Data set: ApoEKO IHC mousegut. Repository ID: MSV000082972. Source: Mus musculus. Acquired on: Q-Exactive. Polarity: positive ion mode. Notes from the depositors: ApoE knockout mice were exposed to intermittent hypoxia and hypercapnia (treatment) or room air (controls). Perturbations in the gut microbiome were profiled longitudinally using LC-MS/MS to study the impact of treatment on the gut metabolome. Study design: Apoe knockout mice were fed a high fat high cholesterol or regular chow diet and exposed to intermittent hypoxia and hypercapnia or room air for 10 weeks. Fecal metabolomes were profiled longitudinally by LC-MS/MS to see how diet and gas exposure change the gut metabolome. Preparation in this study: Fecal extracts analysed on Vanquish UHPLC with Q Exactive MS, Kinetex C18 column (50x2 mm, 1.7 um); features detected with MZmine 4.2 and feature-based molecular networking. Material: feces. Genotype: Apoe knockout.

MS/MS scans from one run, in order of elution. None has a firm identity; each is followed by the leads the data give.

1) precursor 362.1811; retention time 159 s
70.0655,9.5
72.0811,7.8
81.0701,8.9 = C6H9+
84.0810,5.8
86.0966,15.7
93.0700,5.5 = C7H9+
95.0857,6.7 = C7H11+
107.0857,16.4 = C8H11+
120.0812,9.1
123.0808,5.2 = C8H11O+
149.0964,5.3 = C10H13O+
167.1070,47.8 = C10H15O2+ loss of C6H13NO6
168.1102,6.0
235.1329,5.4 = C14H19O3+ loss of C2H9NO5
263.1281,100.0 = C15H19O4+ loss of CH9NO4
264.1315,17.1
281.1388,34.1 = C15H21O5+ loss of CH7NO3
282.1422,6.7
291.1957,12.4
299.1490,7.1 = C15H23O6+ loss of CH5NO2
309.1337,13.6 = C16H21O6+ loss of 2 H2O + NH3
327.1441,17.4 = C16H23O7+ loss of H2O + NH3
Call: C16H28NO8+; most likely C16H24O8 as [M+NH4]+. No structure assigned. Estimated probability 0.78.

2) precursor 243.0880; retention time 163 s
70.0655,1.7
84.0809,1.5
86.0966,11.6
119.0859,2.4 = C9H11+ loss of C3N4O2
121.1016,1.2
127.0506,1.5 = C5H7N2O2+ loss of C7H4N2
161.0963,2.3
165.0913,1.7
172.0872,14.7 = C10H10N3+ loss of C2HNO2
173.0903,1.4
179.1072,3.1
189.0918,1.6
191.1074,1.5
196.1340,1.2
197.1289,2.0
198.0671,1.9 = C11H8N3O+ loss of CH3NO
200.0827,3.1 = C11H10N3O+ loss of HNCO
207.1021,1.5
216.0771,13.0 = C11H10N3O2+ loss of HCN
217.0804,1.4
218.0926,1.3
243.0879,100.0 = C12H11N4O2+ (precursor)
Call: [M+H]+ of C12H10N4O2; best candidate, uncertain: lumichrome, Cc1cc2nc3[nH]c(=O)[nH]c(=O)c3nc2cc1C. Class: Pteridines and derivatives. Estimated probability 0.58.
Chance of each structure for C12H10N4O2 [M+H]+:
  lumichrome, Cc1cc2nc3[nH]c(=O)[nH]c(=O)c3nc2cc1C (0.58)
  1,8-dimethylbenzo[g]pteridine-2,4-dione, Cc1ccc2nc3c(=O)[nH]c(=O)n(C)c3nc2c1 (0.04)
  something else (0.38)

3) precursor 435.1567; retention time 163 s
70.0655,17.2 = C4H8N+
72.0811,30.5 = C4H10N+
84.0810,11.9 = C5H10N+
86.0966,48.5 = C5H12N+
87.1000,3.5
110.0716,4.4
116.0710,4.1 = C5H10NO2+
120.0812,21.4 = C8H10N+
129.1028,5.7 = C6H13N2O+
130.0868,4.5 = C6H12NO2+
132.1025,2.8 = C6H14NO2+
136.0763,2.9 = C8H10NO+
143.1184,8.2 = C7H15N2O+
166.0868,3.1 = C9H12NO2+
171.1130,4.1 = C8H15N2O2+
185.1658,3.3 = C10H21N2O+
279.1703,2.9 = C15H23N2O3+ loss of C4H5NaO3S
305.0935,9.0 = C13H18N2NaO3S+ loss of C6H10O3
308.2224,3.4
361.0832,3.4 = C15H18N2NaO5S+ loss of C4H10O
417.1469,3.7 = C19H26N2NaO5S+ loss of H2O
435.1566,100.0 = C19H28N2NaO6S+ (precursor)
Call: C19H28N2NaO6S+; most likely C19H28N2O6S as [M+Na]+. No structure assigned. This ion alone may not settle the call. Estimated probability 0.85.

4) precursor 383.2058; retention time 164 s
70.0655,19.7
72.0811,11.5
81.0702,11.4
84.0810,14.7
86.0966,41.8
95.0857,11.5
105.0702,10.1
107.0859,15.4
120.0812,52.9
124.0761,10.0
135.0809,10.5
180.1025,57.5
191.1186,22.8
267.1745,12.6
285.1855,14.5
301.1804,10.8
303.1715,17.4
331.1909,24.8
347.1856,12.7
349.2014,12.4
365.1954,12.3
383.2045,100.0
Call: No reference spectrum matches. Ranked ion formulas (unconfirmed): C14H32N4O6P+ (score 0.28, explains 100%). Neutral losses: H2O to 365.1954, 2 H2O to 347.1856. Small ions: 135.0809 C9H11O+, 124.0761 C7H10NO+, 120.0812 C8H10N+, 107.0859 C8H11+, 105.0702 C8H9+, 95.0857 C7H11+, 86.0966 C5H12N+, 84.0810 C5H10N+, 81.0702 C6H9+, 72.0811 C4H10N+, 70.0655 C4H8N+. Possible markers: 120.0812 (phenylalanine immonium), 86.0966 (leucine or isoleucine immonium), 84.0810 (lysine or pipecolate immonium).

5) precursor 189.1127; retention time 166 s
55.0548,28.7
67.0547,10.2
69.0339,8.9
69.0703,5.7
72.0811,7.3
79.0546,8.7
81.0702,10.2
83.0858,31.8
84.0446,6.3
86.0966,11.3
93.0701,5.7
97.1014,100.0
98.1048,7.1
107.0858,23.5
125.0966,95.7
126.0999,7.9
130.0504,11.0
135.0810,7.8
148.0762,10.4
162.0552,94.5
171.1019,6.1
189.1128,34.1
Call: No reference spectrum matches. No confident formula. Neutral losses: CH2O2 + H2O to 125.0966. Small ions: 130.0504 C5H8NO3+, 125.0966 C8H13O+, 97.1014 C7H13+, 86.0966 C5H12N+, 83.0858 C6H11+, 81.0702 C6H9+, 72.0811 C4H10N+, 69.0703 C5H9+, 69.0339 C4H5O+, 67.0547 C5H7+, 55.0548 C4H7+.

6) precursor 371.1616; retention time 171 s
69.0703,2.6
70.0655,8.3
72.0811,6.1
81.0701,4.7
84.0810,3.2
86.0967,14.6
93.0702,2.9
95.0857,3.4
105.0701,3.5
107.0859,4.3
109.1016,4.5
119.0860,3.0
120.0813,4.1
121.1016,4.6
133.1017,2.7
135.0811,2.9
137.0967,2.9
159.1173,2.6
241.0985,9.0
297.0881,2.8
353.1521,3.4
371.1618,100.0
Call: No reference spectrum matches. Ranked ion formulas (unconfirmed): C20H23N2O5+ (score 0.72, explains 100%). The first would be C20H22N2O5 as [M+H]+. Assuming C20H23N2O5+: fragments: 353.1521 C20H21N2O4+, 297.0881 C16H13N2O4+, 241.0985 C14H13N2O2+, 159.1173 C12H15+, 137.0967 C9H13O+, 135.0811 C9H11O+, 133.1017 C10H13+, 121.1016 C9H13+, 120.0813 C8H10N+, 119.0860 C9H11+, 109.1016 C8H13+, 107.0859 C8H11+, 105.0701 C8H9+, 95.0857 C7H11+, 93.0702 C7H9+, 86.0967 C5H12N+, 84.0810 C5H10N+, 81.0701 C6H9+, 72.0811 C4H10N+, 70.0655 C4H8N+, 69.0703 C5H9+. Neutral losses: H2O to 353.1521.

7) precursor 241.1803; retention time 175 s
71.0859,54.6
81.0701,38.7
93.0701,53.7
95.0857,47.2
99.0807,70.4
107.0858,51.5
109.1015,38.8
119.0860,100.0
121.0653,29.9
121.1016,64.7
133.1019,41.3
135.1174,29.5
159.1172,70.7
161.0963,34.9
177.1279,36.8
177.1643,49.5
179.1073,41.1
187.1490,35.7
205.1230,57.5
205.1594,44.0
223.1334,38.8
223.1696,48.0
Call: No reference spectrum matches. No confident formula. Neutral losses: H2O to 223.1696, 2 H2O to 205.1594, 3 H2O to 187.1490, CH2O2 + H2O to 177.1643. Small ions: 135.1174 C10H15+, 121.1016 C9H13+, 109.1015 C8H13+, 107.0858 C8H11+, 95.0857 C7H11+, 93.0701 C7H9+, 81.0701 C6H9+, 71.0859 C5H11+.

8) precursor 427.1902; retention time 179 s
70.0655,7.6 = C4H8N+
72.0812,6.9 = C4H10N+
86.0966,100.0 = C5H12N+
87.1000,9.0
110.0716,6.6
120.0812,98.7 = C8H10N+
121.0652,90.4 = C8H9O+
121.0845,13.5
122.0686,7.3
149.0747,37.2 = C5H13N2OS+
150.0917,19.3 = C9H12NO+
166.0867,9.7 = C9H12NO2+
178.0869,12.9 = C10H12NO2+
220.0972,80.1 = C12H14NO3+
221.1007,8.2
233.1652,59.5 = C14H21N2O+ loss of C6H10O5S
234.1688,14.5
261.1273,8.0
261.1600,11.0 = C15H21N2O2+ loss of C5H10O4S
297.1271,55.4 = C14H21N2O3S+ loss of C6H10O3
298.1303,9.1
409.1798,25.0 = C20H29N2O5S+ loss of H2O
Call: C20H31N2O6S+; most likely C20H30N2O6S as [M+H]+. No structure assigned. This scan alone may not settle the call. Estimated probability 0.81.

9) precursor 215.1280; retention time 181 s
67.0546,8.4 = C5H7+ loss of C6H12O4
72.0812,3.0
81.0701,7.4 = C6H9+ loss of C5H10O4
83.0494,2.9
83.0858,3.3
91.0544,17.7 = C7H7+ loss of C4H12O4
93.0700,5.5 = C7H9+ loss of C4H10O4
105.0702,11.5 = C8H9+ loss of C3H10O4
107.0858,12.5 = C8H11+ loss of C3H8O4
109.1015,23.4 = C8H13+ loss of C3H6O4
119.0860,4.0
123.1172,4.8 = C9H15+ loss of C2H4O4
133.1017,100.0 = C10H13+ loss of CH6O4
134.1051,10.1
143.0861,5.5 = C11H11+ loss of H8O4
151.1121,56.2 = C10H15O+ loss of CH2O2 + H2O
152.1155,5.3
161.0963,18.4 = C11H13O+ loss of 3 H2O
169.1228,3.6
179.1072,9.4 = C11H15O2+ loss of 2 H2O
197.1181,6.5 = C11H17O3+ loss of H2O
215.1282,85.5 = C11H19O4+ (precursor)
Call: Tentatively the lipid FA 11:2;O2 (C11H18O4, [M+H]+). Estimated probability 0.64.

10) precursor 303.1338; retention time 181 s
81.0701,11.0 = C6H9+
86.0966,21.5 = C5H12N+
93.0701,9.6 = C7H9+
95.0857,12.2 = C7H11+
105.0702,8.8 = C8H9+ loss of C8H10N2O4
107.0858,10.2 = C8H11+ loss of C8H8N2O4
109.1015,8.9 = C8H13+ loss of C8H6N2O4
119.0860,8.2 = C9H11+ loss of C7H8N2O4
120.0812,57.0 = C8H10N+ loss of C8H9NO4
121.0846,8.3
121.1016,16.6 = C9H13+ loss of C7H6N2O4
180.1024,32.7 = C10H14NO2+ loss of C6H5NO2
216.1386,9.4 = C14H18NO+ loss of C2HNO3
229.1339,17.4 = C14H17N2O+ loss of C2H2O3
243.1131,13.7 = C14H15N2O2+ loss of C2H4O2
257.1288,100.0 = C15H17N2O2+ loss of CH2O2
258.1323,17.9
261.1602,44.4
262.1635,15.8
285.1237,60.8 = C16H17N2O3+ loss of H2O
286.1272,9.2
303.1344,17.1 = C16H19N2O4+ (precursor)
Call: Tentative composition C16H19N2O4+. This scan alone may not settle the call. Estimated probability 0.89.

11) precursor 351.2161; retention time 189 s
81.0701,49.6 = C6H9+
93.0701,37.2 = C7H9+
95.0857,55.9 = C7H11+
105.0702,33.9 = C8H9+
107.0858,86.6 = C8H11+
109.1015,39.6 = C8H13+
119.0860,30.5 = C9H11+
121.1016,41.6 = C9H13+
133.1017,34.7 = C10H13+
135.0810,31.6 = C9H11O+
137.0968,42.3 = C9H13O+
149.0965,32.1 = C10H13O+
153.0914,54.2 = C9H13O2+ loss of C11H18O3
166.0867,57.5
167.1070,100.0 = C10H15O2+ loss of C10H16O3
259.2061,52.1 = C18H27O+ loss of C2H4O4
287.1646,52.9 = C18H23O3+ loss of C2H8O2
287.2009,59.1 = C19H27O2+ loss of CH2O2 + H2O
289.1802,34.3 = C18H25O3+ loss of C2H6O2
305.2115,92.6 = C19H29O3+ loss of CH2O2
333.1701,60.4
333.2062,34.7 = C20H29O4+ loss of H2O
Call: C20H31O5+; most likely C20H30O5 as [M+H]+. No structure assigned. Estimated probability 0.87.

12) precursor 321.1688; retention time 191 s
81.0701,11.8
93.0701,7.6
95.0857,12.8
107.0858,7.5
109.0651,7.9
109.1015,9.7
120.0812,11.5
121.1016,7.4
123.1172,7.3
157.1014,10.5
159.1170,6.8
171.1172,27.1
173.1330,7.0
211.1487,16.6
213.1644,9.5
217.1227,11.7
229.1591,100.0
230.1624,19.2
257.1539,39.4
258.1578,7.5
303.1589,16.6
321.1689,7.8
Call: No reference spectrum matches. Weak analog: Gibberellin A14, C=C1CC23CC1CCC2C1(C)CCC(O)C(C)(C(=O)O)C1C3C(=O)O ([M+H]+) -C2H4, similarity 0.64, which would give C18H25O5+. Ranked ion formulas (unconfirmed): C18H25O5+ (score 0.65, explains 86%). The first would be C18H24O5 as [M+H]+. Assuming C18H25O5+: main product ions: 303.1589 C18H23O4+, 257.1539 C17H21O2+, 229.1591 C16H21O+, 217.1227 C14H17O2+, 213.1644 C16H21+, 211.1487 C16H19+, 173.1330 C13H17+, 171.1172 C13H15+, 159.1170 C12H15+, 157.1014 C12H13+, 123.1172 C9H15+, 121.1016 C9H13+, 109.1015 C8H13+, 109.0651 C7H9O+, 107.0858 C8H11+, 95.0857 C7H11+, 93.0701 C7H9+, 81.0701 C6H9+. Neutral losses: H2O to 303.1589, CH2O2 + H2O to 257.1539.

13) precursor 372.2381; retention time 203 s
81.0701,61.2 = C6H9+
88.0759,100.0 = C4H10NO+
93.0701,40.2 = C7H9+
95.0857,56.0 = C7H11+
105.0701,32.1 = C8H9+
107.0857,61.6 = C8H11+
109.1015,62.5 = C8H13+
119.0859,42.3 = C9H11+
121.1016,50.4 = C9H13+
123.1172,34.7 = C9H15+
133.1017,40.7 = C10H13+
135.1173,29.2 = C10H15+
145.1016,38.3 = C11H13+
147.1173,40.2 = C11H15+
159.1171,39.0 = C12H15+
188.1653,33.6 = C10H22NO2+ loss of C9H12O4
247.1696,33.8 = C16H23O2+ loss of C3H11NO4
267.1747,48.3
273.2216,39.5
275.2009,28.2 = C18H27O2+ loss of CH7NO4
319.2269,82.2
355.2637,79.6
Call: Tentative composition C19H34NO6+. Estimated probability 0.53.

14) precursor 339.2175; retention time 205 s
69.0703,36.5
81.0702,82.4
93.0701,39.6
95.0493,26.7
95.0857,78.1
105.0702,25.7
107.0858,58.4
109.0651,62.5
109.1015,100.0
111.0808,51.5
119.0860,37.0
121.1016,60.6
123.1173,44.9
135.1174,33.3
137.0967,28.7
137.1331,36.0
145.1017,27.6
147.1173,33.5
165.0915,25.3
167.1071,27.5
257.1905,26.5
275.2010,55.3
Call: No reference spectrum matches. Ranked ion formulas (unconfirmed): C19H31O5+ (score 0.87, explains 100%). Assuming C19H31O5+: assigned ions: 275.2010 C18H27O2+, 257.1905 C18H25O+, 167.1071 C10H15O2+, 165.0915 C10H13O2+, 147.1173 C11H15+, 145.1017 C11H13+, 137.1331 C10H17+, 137.0967 C9H13O+, 135.1174 C10H15+, 123.1173 C9H15+, 121.1016 C9H13+, 119.0860 C9H11+, 111.0808 C7H11O+, 109.1015 C8H13+, 109.0651 C7H9O+, 107.0858 C8H11+, 105.0702 C8H9+, 95.0857 C7H11+, 95.0493 C6H7O+, 93.0701 C7H9+, 81.0702 C6H9+, 69.0703 C5H9+. Neutral losses: CH2O2 + H2O to 275.2010.

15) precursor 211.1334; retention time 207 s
67.0547,20.3 = C5H7+ loss of C7H12O3
69.0703,14.1 = C5H9+ loss of C7H10O3
79.0545,10.5 = C6H7+ loss of C6H12O3
81.0702,57.6 = C6H9+ loss of C6H10O3
88.9528,12.4
91.0544,30.7 = C7H7+ loss of C5H12O3
93.0701,16.5 = C7H9+ loss of C5H10O3
95.0857,12.0 = C7H11+ loss of C5H8O3
97.0650,16.2 = C6H9O+ loss of C6H10O2
105.0702,41.0 = C8H9+ loss of C4H10O3
107.0858,16.0 = C8H11+ loss of C4H8O3
109.0651,12.2 = C7H9O+ loss of C5H10O2
119.0860,39.2 = C9H11+ loss of C3H8O3
121.1016,24.7 = C9H13+ loss of C3H6O3
123.1173,30.0 = C9H15+ loss of C3H4O3
129.0704,10.6 = C10H9+ loss of C2H10O3
133.1018,16.1 = C10H13+ loss of C2H6O3
147.1174,100.0 = C11H15+ loss of CH2O2 + H2O
148.1207,12.5
157.1015,33.1 = C12H13+ loss of 3 H2O
165.1278,25.2 = C11H17O+ loss of CH2O2
175.1123,24.7 = C12H15O+ loss of 2 H2O
Call: Tentatively the lipid FA 12:2;O2 (C12H20O4, [M+H-H2O]+). Estimated probability 0.51.

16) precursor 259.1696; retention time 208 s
67.0547,9.5 = C5H7+ loss of C12H16O2
69.0703,11.7 = C5H9+ loss of C12H14O2
81.0701,46.7 = C6H9+ loss of C11H14O2
91.0544,23.0 = C7H7+ loss of C10H16O2
95.0857,12.2 = C7H11+ loss of C10H12O2
105.0702,24.9 = C8H9+ loss of C9H14O2
109.1015,18.5 = C8H13+ loss of C9H10O2
117.0703,19.6 = C9H9+ loss of C8H14O2
119.0860,18.9 = C9H11+ loss of C8H12O2
121.1016,10.3 = C9H13+ loss of C8H10O2
123.1172,11.6 = C9H15+ loss of C8H8O2
131.0861,66.1 = C10H11+ loss of C7H12O2
143.0860,17.7 = C11H11+ loss of C6H12O2
147.1173,65.9 = C11H15+ loss of C6H8O2
157.1014,70.8 = C12H13+ loss of C5H10O2
165.1278,29.7 = C11H17O+ loss of C6H6O
175.1122,21.8 = C12H15O+ loss of C5H8O
193.1232,23.1 = C12H17O2+ loss of C5H6
213.1644,88.9 = C16H21+ loss of CH2O2
214.1678,16.5
229.1438,100.0
259.1697,91.8 = C17H23O2+ (precursor)
Call: Composition C17H23O2+; not identified further. Estimated probability 1.00.
Chance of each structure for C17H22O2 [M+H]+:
  CC1(C(=O)O)CCCC2(C)c3ccccc3CCC12 (0.14)
  something else (0.86)

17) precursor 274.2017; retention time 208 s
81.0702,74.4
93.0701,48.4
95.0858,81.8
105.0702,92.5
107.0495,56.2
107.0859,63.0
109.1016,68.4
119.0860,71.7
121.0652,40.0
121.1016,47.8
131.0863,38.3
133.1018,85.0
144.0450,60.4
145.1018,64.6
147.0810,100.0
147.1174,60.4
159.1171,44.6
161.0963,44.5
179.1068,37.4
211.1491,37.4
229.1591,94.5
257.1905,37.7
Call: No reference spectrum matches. No confident formula. Small ions: 109.1016 C8H13+, 95.0858 C7H11+, 81.0702 C6H9+.

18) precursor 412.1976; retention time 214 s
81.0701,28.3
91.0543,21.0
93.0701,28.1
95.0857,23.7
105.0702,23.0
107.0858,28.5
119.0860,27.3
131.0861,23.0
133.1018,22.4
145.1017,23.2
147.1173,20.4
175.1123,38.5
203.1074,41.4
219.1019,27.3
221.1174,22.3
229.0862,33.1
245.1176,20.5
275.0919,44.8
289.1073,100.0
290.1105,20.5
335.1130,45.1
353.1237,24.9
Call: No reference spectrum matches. No confident formula. Neutral losses: C3H9N to 353.1237. Small ions: 147.1173 C11H15+, 145.1017 C11H13+, 133.1018 C10H13+, 131.0861 C10H11+, 119.0860 C9H11+, 107.0858 C8H11+, 105.0702 C8H9+, 95.0857 C7H11+, 93.0701 C7H9+, 91.0543 C7H7+, 81.0701 C6H9+. Possible markers: 91.0543 (benzyl or tropylium).

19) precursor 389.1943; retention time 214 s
81.0701,24.3 = C6H9+
93.0700,17.8 = C7H9+
95.0857,25.2 = C7H11+
105.0702,11.2 = C8H9+
107.0858,25.2 = C8H11+
109.1015,14.0 = C8H13+
119.0860,16.2 = C9H11+
121.1017,21.7 = C9H13+
123.1173,12.5 = C9H15+
133.1018,14.0 = C10H13+
135.1174,11.2 = C10H15+
145.1018,13.4 = C11H13+
147.1174,14.3 = C11H15+
157.1015,10.7 = C12H13+
159.1171,11.9 = C12H15+
167.1070,17.8 = C10H15O2+
319.2273,15.3
337.2378,11.1
353.2485,30.9
354.2515,9.9
371.2585,32.4
389.1941,100.0 = C20H30NaO6+ (precursor)
Call: Tentative composition C20H30NaO6+. This ion alone may not settle the call. Estimated probability 0.86.

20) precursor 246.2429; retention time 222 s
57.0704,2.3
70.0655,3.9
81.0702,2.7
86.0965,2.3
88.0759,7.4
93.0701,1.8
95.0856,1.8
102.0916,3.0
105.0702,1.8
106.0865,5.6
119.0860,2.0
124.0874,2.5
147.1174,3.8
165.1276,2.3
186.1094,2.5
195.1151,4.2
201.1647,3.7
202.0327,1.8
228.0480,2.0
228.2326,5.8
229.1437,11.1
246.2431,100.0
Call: Tentative composition C14H32NO2+.

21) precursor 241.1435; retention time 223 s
67.0546,23.0 = C5H7+ loss of C8H14O4
81.0701,15.6 = C6H9+ loss of C7H12O4
83.0493,30.3 = C5H7O+ loss of C8H14O3
93.0700,16.3 = C7H9+ loss of C6H12O4
107.0858,12.8 = C8H11+ loss of C5H10O4
109.1015,22.3 = C8H13+ loss of C5H8O4
111.0443,95.1 = C6H7O2+ loss of C7H14O2
111.0807,28.9 = C7H11O+ loss of C6H10O3
121.1016,17.1 = C9H13+ loss of C4H8O4
123.0444,36.5 = C7H7O2+ loss of C6H14O2
133.0653,27.6
135.1173,40.9 = C10H15+ loss of C3H6O4
145.1016,23.9 = C11H13+ loss of C2H8O4
147.1172,11.9 = C11H15+ loss of C2H6O4
153.1277,90.5 = C10H17O+ loss of C3H4O3
163.1119,89.5 = C11H15O+ loss of C2H6O3
173.0966,16.7 = C12H13O+ loss of CH8O3
181.1227,100.0 = C11H17O2+ loss of C2H4O2
182.1263,12.9
191.1072,69.3 = C12H15O2+ loss of CH6O2
209.1177,13.5 = C12H17O3+ loss of CH4O
227.1280,60.2 = C12H19O4+ loss of CH2
Call: C13H21O4+; most likely C13H20O4 as [M+H]+. No structure assigned. Estimated probability 0.71.
Chance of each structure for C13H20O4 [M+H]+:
  methyl 7-(3-hydroxy-5-oxocyclopenten-1-yl)heptanoate, COC(=O)CCCCCCC1=CC(O)CC1=O (0.09)
  methyl 7-(2,5-dioxocyclopentyl)heptanoate, COC(=O)CCCCCCC1C(=O)CCC1=O (0.09)
  methyl 7-(2-methyl-5-oxo-2H-furan-4-yl)heptanoate, COC(=O)CCCCCCC1=CC(C)OC1=O (0.04)
  methyl 7-(4-hydroxy-5-oxocyclopenten-1-yl)heptanoate, COC(=O)CCCCCCC1=CCC(O)C1=O (0.04)
  something else (0.74)

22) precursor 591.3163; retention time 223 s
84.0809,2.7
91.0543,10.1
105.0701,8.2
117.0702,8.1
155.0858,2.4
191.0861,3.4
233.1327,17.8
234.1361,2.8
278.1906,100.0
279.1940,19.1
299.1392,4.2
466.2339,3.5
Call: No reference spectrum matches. No confident formula. Small ions: 117.0702 C9H9+, 105.0701 C8H9+, 91.0543 C7H7+.
